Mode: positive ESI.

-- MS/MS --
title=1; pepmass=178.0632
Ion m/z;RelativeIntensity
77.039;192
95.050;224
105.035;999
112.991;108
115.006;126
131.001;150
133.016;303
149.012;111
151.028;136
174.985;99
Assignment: Tentative composition C8H8N3O2+. Eluted at 4.6 min.
Ranked candidates for C8H7N3O2 [M+H]+: azidomethyl benzoate, [N-]=[N+]=NCOC(=O)c1ccccc1: 0.17 | N-carbamoyliminobenzamide, NC(=O)N=NC(=O)c1ccccc1: 0.05 | not listed: 0.78
Fragment ions: 77.039 = C6H5+ | 95.050 = C6H7O+ | 105.035 = C7H5O+

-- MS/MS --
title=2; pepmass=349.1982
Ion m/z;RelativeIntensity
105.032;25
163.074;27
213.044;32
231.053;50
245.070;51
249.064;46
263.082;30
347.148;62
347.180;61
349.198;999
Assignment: Tentative composition C18H30NaO5+. Another ion of the same compound would help confirm this. Eluted at 4.6 min.

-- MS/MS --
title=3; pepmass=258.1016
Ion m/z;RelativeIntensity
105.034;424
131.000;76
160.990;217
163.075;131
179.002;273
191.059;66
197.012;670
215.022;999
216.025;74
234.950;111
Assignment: Reads as calcium adduct ion (CaC10H20NO4+). Eluted at 4.6 min.

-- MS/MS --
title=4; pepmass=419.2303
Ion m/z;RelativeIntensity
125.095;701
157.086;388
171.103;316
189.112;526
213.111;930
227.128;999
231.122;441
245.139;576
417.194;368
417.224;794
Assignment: Tentative composition C20H35O9+. Eluted at 4.6 min.
Fragment ions: 125.095 = C8H13O+ | 157.086 = C8H13O3+ | 171.103 = C9H15O3+ | 189.112 = C9H17O4+ | 213.111 = C11H17O4+ | 227.128 = C12H19O4+ | 231.122 = C11H19O5+ | 245.139 = C12H21O5+

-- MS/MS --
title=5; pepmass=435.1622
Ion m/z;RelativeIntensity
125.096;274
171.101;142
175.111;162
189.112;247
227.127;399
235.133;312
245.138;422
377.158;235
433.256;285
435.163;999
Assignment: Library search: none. Ranked ion formulas (unconfirmed): C17H27N2O11+ (score 0.12, explains 81%). Eluted at 4.8 min.

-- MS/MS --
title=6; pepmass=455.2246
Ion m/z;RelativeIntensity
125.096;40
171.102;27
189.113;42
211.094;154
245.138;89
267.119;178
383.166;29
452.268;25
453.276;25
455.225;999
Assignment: Tentative composition C21H36NaO9+. Eluted at 4.8 min.
Fragment ions: 125.096 = C8H13O+ | 171.102 = C9H15O3+ | 189.113 = C9H17O4+ | 211.094 = C9H16NaO4+ | 267.119 = C12H20NaO5+ | 383.166 = C17H28NaO8+ | 455.225 = C21H36NaO9+ (precursor)

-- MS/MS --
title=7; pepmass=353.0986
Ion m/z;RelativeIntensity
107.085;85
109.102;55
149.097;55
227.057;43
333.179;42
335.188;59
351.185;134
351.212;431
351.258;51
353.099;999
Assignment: Tentative composition C18H18NaO6+. Another ion of the same compound would help confirm this. Eluted at 5.2 min.

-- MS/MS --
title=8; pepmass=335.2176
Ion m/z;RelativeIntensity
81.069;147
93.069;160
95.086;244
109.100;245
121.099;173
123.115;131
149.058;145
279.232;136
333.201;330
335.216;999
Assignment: Tentative composition C18H32NaO4+. Another ion of the same compound would help confirm this. Eluted at 5.5 min.
Fragment ions: 95.086 = C7H11+ | 149.058 = C7H10NaO2+ | 335.216 = C18H32NaO4+ (precursor)

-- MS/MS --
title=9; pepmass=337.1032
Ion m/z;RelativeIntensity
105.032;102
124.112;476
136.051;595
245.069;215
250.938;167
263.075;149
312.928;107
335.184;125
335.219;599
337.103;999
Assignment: Tentative composition C18H18NaO5+. Another ion of the same compound would help confirm this. Eluted at 5.6 min.

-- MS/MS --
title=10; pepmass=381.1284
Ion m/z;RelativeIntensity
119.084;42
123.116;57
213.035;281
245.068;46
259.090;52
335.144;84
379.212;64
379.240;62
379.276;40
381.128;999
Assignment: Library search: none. Ranked ion formulas (unconfirmed): C17H21N2O8+ (score 0.12, explains 61%). Eluted at 5.8 min.

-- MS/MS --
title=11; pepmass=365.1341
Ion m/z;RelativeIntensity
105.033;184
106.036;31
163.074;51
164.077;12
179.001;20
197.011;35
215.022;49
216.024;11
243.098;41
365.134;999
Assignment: [M+Na]+ of C20H22O5; best candidate, uncertain: Di(propylene glycol) dibenzoate, CC(COCC(C)OC(=O)c1ccccc1)OC(=O)c1ccccc1. Eluted at 6.7 min.
Ranked candidates for C20H22O5 [M+Na]+: Di(propylene glycol) dibenzoate, CC(COCC(C)OC(=O)c1ccccc1)OC(=O)c1ccccc1: 0.55 | 2-(2-benzoyloxypropoxy)propyl benzoate, CC(COC(=O)c1ccccc1)OCC(C)OC(=O)c1ccccc1: 0.16 | 2-(1-benzoyloxypropan-2-yloxy)propyl benzoate, CC(COC(=O)c1ccccc1)OC(C)COC(=O)c1ccccc1: 0.07 | not listed: 0.22
Fragment ions: 243.098 = C13H16NaO3+ | 365.134 = C20H22NaO5+ (precursor)

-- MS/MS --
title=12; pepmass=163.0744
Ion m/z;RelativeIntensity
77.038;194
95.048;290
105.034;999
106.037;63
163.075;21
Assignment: Tentative composition C10H11O2+. A better scan would help confirm this. Eluted at 6.7 min.
Ranked candidates: Allyl benzoate, C=CCOC(=O)c1ccccc1 as [M+H]+: 0.30 | Benzoylacetone, CC(=O)CC(=O)c1ccccc1 as [M+H]+: 0.09 | 3-hydroxypropyl benzoate, O=C(OCCCO)c1ccccc1 as [M+H-H2O]+: 0.05 | not listed: 0.56
Fragment ions: 77.038 = C6H5+ | 95.048 = C6H7O+ | 105.034 = C7H5O+ | 163.075 = C10H11O2+ (precursor)

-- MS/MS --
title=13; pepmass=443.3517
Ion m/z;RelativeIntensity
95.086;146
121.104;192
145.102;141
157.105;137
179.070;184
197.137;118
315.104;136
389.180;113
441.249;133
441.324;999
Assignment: Tentative composition C29H47O3+. Eluted at 8.0 min.

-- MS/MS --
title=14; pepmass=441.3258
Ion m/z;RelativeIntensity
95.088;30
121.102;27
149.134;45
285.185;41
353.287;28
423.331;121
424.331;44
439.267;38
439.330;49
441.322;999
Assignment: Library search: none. No formula scored well. By mass alone: 149.134 C11H17+, 121.102 C9H13+. Eluted at 8.3 min.

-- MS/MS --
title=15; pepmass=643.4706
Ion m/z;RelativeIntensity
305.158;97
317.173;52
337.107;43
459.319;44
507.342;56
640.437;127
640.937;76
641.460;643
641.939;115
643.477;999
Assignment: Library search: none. Ranked ion formulas (unconfirmed): C36H68O7P+ (score 0.19, explains 66%). Eluted at 8.9 min.

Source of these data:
Source: Homo sapiens
Mass spectrometer: impact
Sample metadata: method: C18 RP-UHPLC, positive mode, Bruker Maxis Impact
Study: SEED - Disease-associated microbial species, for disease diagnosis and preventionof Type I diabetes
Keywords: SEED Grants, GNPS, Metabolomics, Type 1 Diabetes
